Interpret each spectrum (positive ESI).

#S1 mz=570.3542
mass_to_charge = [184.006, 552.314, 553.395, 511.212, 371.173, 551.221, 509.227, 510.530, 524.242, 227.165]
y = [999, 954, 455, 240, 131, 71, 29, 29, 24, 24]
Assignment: Tentative composition C30H53NO7P+. A better scan would help confirm this. Much of the strong signal is not assigned to this ion. RT 6.8 min.

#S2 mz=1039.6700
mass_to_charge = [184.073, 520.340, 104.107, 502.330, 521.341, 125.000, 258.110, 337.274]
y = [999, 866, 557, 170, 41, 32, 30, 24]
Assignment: Tentative composition C52H101N2O14P2+. Likely class: Glycerophospholipids. RT 6.9 min.
Annotated peaks: 104.107 C5H14NO+; 184.073 C5H15NO4P+; 502.330 C26H49NO6P+

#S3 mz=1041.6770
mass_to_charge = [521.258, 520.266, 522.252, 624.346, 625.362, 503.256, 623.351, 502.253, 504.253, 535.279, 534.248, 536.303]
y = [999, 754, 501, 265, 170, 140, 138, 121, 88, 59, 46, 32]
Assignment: Tentative composition C52H101N2O14P2+. What was isolated is the M+2 isotope of that ion. RT 6.9 min.

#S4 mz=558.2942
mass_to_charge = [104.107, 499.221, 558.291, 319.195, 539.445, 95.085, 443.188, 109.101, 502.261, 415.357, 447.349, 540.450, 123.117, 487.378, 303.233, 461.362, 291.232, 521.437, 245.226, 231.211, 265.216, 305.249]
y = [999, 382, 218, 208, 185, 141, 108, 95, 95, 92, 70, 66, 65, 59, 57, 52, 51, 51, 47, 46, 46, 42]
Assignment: Mass differences fit C3H9N to 499.221. Low-mass fragments fit 123.117 C9H15+, 109.101 C8H13+, 104.107 C5H14NO+, 95.085 C7H11+. Possible markers: 104.107 (choline). RT 7.0 min.

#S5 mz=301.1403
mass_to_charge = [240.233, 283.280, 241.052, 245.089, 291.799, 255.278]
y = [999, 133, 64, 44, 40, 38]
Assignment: Composition C16H22NaO4+; not identified further. This ion alone may not settle the call. Much of the strong signal is not assigned to this ion. RT 7.1 min.

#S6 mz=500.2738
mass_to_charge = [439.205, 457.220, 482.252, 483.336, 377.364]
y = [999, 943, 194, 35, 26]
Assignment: Composition C23H44NNaO7P+; not identified further. A better scan would help confirm this. RT 7.1 min.

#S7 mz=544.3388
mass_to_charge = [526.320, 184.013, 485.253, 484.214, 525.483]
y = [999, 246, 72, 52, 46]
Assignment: Composition C28H51NO7P+; not identified further. A better scan would help confirm this. Much of the strong signal is not assigned to this ion. RT 7.1 min.

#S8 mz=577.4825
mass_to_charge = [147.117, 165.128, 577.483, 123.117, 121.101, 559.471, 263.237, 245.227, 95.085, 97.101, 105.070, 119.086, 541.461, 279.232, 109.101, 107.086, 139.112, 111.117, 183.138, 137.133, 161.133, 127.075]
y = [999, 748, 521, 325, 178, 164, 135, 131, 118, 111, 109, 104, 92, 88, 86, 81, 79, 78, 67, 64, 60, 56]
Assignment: Tentative composition C36H65O5+. A better scan would help confirm this. RT 7.2 min.
Annotated peaks: 95.085 C7H11+; 97.101 C7H13+; 105.070 C8H9+; 107.086 C8H11+; 109.101 C8H13+; 111.117 C8H15+; 119.086 C9H11+; 121.101 C9H13+; 123.117 C9H15+; 127.075 C7H11O2+; 137.133 C10H17+; 139.112 C9H15O+; 147.117 C11H15+; 161.133 C12H17+; 165.128 C11H17O+; 183.138 C11H19O2+; 245.227 C18H29+; 263.237 C18H31O+; 279.232 C18H31O2+; 541.461 C36H61O3+ loss of 2 H2O; 559.471 C36H63O4+ loss of H2O; 577.483 precursor

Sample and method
Organism: Homo sapiens
Acquired on: LTQ Velos ETD
Sample: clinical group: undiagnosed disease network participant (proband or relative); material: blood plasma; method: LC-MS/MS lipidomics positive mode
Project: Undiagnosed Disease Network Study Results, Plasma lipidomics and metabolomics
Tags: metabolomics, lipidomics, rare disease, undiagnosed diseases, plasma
